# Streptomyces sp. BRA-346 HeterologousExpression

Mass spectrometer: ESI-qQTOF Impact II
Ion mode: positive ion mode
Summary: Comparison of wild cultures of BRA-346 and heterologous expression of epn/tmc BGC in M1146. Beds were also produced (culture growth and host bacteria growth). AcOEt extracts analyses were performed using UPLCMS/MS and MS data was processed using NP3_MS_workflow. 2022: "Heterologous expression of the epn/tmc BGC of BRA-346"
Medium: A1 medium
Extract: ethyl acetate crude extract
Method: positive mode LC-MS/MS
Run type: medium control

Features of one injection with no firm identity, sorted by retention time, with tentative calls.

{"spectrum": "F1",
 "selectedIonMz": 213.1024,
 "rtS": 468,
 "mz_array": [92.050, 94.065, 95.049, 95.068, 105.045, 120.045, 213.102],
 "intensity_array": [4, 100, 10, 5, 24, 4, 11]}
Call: [M+H]+ of C13H12N2O, probably 1,3-Diphenylurea, O=C(Nc1ccccc1)Nc1ccccc1. Class: Benzene and substituted derivatives. (p = 0.89).
Structure candidates for C13H12N2O [M+H]+, most likely first: 1,3-Diphenylurea, O=C(Nc1ccccc1)Nc1ccccc1, p=0.89; N,2-diphenyloxaziridin-3-amine, c1ccc(NC2ON2c2ccccc2)cc1, p=0.03; something else, p=0.08

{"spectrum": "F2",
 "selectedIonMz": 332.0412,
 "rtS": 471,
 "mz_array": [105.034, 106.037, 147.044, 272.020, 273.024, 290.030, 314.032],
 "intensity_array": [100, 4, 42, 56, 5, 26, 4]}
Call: Tentative formulas, best first: C15H10NO8+, score 0.78. The first would be C15H9NO8 as [M+H]+. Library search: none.

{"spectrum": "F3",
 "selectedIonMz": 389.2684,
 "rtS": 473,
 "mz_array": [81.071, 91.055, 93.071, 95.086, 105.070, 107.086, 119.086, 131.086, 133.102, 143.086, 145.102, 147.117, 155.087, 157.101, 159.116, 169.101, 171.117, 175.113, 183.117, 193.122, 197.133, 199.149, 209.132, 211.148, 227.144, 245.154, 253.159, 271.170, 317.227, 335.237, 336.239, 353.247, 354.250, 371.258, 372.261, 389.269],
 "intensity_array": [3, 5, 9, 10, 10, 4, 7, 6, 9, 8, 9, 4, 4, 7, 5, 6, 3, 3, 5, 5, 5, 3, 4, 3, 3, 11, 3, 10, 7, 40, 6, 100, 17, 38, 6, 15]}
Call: Precursor loses H2O to 371.258. Fragment formulas: 371.258 C24H35O3+, 245.154 C16H21O2+, 105.070 C8H9+. Ion formula C24H37O4+; adduct and structure open.

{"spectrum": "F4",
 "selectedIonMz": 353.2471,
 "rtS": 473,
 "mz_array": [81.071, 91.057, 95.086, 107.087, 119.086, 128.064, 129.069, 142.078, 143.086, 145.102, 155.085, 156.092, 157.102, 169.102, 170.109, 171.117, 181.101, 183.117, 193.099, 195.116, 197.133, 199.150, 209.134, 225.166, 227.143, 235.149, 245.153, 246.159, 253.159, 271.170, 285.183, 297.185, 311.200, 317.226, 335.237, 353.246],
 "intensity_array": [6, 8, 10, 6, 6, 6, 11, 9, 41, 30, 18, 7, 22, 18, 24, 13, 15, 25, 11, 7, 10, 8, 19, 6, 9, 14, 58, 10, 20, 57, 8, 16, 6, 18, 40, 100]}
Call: Precursor loses H2O to 335.237, 2 H2O to 317.226, C3H6 to 311.200, C4H8 to 297.185. Small ions: 169.102 C13H13+, 157.102 C12H13+, 145.102 C11H13+, 143.086 C11H11+, 95.086 C7H11+. No formula scored well. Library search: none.

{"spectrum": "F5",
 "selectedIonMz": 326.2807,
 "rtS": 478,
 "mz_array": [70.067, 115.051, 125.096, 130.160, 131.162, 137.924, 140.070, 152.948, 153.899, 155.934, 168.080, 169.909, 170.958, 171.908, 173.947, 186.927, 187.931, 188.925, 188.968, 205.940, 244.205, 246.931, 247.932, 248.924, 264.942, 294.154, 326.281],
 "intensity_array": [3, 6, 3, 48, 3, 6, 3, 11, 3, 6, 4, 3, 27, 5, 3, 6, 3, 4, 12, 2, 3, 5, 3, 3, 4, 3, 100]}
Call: Small ions: 130.160 C8H20N+, 125.096 C8H13O+, 115.051 C4H7N2O2+. No formula scored well. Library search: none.

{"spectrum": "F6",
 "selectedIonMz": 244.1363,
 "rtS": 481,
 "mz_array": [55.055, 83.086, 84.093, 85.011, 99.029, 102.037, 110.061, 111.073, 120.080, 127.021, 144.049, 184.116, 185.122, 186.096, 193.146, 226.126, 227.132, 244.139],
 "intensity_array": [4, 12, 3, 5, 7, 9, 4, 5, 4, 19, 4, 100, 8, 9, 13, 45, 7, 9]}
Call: Precursor loses H2O to 226.126, C2H4O2 to 184.116. Ion C12H22NO2S+, likely [M+H]+ of C12H21NO2S; structure open. (p = 0.70)

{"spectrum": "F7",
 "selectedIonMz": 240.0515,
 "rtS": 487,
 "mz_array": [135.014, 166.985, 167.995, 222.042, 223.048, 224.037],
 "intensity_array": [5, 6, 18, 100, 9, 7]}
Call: Precursor loses H2O to 222.042. [M+H]+ of C11H13NOS2; best candidate, uncertain: 1-(1,3-benzothiazol-2-ylsulfanyl)-2-methylpropan-2-ol, CC(C)(O)CSc1nc2ccccc2s1. (p = 0.61).
Structure candidates for C11H13NOS2 [M+H]+, most likely first: 1-(1,3-benzothiazol-2-ylsulfanyl)-2-methylpropan-2-ol, CC(C)(O)CSc1nc2ccccc2s1, p=0.61; something else, p=0.39

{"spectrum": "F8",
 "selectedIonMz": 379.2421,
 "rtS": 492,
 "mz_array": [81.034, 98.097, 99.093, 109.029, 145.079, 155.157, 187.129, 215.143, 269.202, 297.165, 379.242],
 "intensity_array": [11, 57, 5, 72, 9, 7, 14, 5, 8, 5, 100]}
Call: Tentative formulas, best first: C21H35N2O2S+, score 0.66. The first would be C21H34N2O2S as [M+H]+. Assuming C21H35N2O2S+: assigned ions: 109.029 C6H5O2+, 98.097 C6H12N+, 81.034 C5H5O+. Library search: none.
